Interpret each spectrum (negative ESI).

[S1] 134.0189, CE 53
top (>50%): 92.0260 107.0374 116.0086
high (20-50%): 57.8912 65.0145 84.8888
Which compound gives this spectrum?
Ion formula probably C5HN4O-. The selected precursor is its M+1 isotope peak. The spectrum may be mixed. RT = 14.5 min

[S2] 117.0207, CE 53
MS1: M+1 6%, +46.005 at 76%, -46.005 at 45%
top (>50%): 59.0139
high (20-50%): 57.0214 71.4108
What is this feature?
Ion formula probably C5HN4-. This ion alone may not settle the call. Some main peaks are unassigned, so the spectrum may be mixed. RT = 14.5 min

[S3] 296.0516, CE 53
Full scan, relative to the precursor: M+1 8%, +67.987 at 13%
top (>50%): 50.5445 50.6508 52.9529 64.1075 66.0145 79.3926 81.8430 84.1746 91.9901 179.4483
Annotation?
Ion formula probably C7H16NNaO8P-. This ion alone may not settle the call. Some main peaks are unassigned, so the spectrum may be mixed. RT = 14.6 min

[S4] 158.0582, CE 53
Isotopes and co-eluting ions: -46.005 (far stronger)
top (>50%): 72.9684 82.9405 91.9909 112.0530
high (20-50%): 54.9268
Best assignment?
Losses from the precursor: CH2O2 to 112.0530. Ion formula probably C3H13NO4P-. This scan alone may not settle the call. RT = 14.6 min

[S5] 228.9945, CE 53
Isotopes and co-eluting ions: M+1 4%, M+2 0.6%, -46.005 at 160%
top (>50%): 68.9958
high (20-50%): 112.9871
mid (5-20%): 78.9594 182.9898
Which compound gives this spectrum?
Peaks explained: 182.9898 C3HF6O2-, 68.9958 CF3-. Ion formula probably C4H3F6O4-. RT = 14.6 min

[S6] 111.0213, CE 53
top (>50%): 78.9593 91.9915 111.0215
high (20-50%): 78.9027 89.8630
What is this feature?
Reads as inorganic or metal-containing ion. RT = 14.6 min

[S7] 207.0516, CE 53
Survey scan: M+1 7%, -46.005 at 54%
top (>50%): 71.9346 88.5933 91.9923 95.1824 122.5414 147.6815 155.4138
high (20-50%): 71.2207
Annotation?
Ion formula probably C7H11O7-. This scan alone may not settle the call. Some main peaks are unassigned, so the spectrum may be mixed. RT = 14.6 min

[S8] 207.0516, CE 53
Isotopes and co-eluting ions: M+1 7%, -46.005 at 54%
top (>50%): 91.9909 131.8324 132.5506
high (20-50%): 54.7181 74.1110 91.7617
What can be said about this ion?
Ion formula probably C7H11O7-. This scan alone may not settle the call. Some main peaks are unassigned, so the spectrum may be mixed. RT = 14.6 min

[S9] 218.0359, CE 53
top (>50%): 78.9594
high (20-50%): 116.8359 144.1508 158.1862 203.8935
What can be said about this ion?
Reads as inorganic or metal-containing ion. RT = 14.6 min

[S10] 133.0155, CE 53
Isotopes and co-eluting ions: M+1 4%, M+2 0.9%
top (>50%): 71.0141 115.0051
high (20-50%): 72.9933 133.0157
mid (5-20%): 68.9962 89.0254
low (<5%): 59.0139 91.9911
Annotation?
Ion formula probably C5HN4O-. This scan alone may not settle the call. RT = 14.7 min

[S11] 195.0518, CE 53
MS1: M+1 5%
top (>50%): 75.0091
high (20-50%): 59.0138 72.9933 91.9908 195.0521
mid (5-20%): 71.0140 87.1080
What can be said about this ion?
Peaks explained: 75.0091 C2H3O3-, 72.9933 C2HO3-, 59.0138 C2H3O2-. Tentatively Gluconic acid, O=C(O)C(O)C(O)C(O)C(O)CO or a related isomer (C6H12O7, [M-H]-). RT = 14.7 min.
Chance of each structure for C6H12O7 [M-H]-: Gluconic acid, O=C(O)C(O)C(O)C(O)C(O)CO (0.47); 6-(hydroxymethyl)oxane-2,2,3,4,5-pentol, OCC1OC(O)(O)C(O)C(O)C1O (0.06); 2-[(1R)-1,2-dihydroxyethoxy]-3,4-dihydroxybutanoic acid, O=C(O)C(OC(O)CO)C(O)CO (0.05); 2-hydroperoxy-6-(hydroxymethyl)oxane-3,4,5-triol, OCC1OC(OO)C(O)C(O)C1O (0.04); not listed (0.38)

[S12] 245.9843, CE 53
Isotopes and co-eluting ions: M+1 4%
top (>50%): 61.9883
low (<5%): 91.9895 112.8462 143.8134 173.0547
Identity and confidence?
Formula candidates: C4H9NO7PS-, score 0.20. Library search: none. RT = 14.7 min

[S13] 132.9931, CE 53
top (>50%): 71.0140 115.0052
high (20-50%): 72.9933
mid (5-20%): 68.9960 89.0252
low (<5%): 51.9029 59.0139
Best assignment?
Small ions: 71.0140 C3H3O2-. No confident formula. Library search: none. The spectrum may be mixed. RT = 14.7 min

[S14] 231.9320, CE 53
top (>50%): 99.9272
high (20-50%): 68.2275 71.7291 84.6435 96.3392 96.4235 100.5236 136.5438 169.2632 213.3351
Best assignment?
Reads as inorganic or metal-containing ion. This scan alone may not settle the call. RT = 14.7 min

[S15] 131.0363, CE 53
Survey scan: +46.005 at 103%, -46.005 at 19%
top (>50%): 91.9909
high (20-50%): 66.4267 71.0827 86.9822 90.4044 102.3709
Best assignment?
Ion formula probably C6H3N4-. Some main peaks are unassigned, so the spectrum may be mixed. RT = 14.8 min

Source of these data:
Organism: Mus musculus
Mass spectrometer: Thermo Q Exactive Orbitrap
Preparation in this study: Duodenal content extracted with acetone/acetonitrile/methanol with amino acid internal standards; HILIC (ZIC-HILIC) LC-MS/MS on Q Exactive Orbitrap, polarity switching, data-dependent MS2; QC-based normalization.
Time: 4 h after injection
Material: duodenum intestinal content
Treatment: vehicle (saline)
Sample metadata: treatment group: Vehicle; chromatography: HILIC; Merck SeQuant ZIC-HILIC (150 x 2.1 mm, 5 µm)
Study: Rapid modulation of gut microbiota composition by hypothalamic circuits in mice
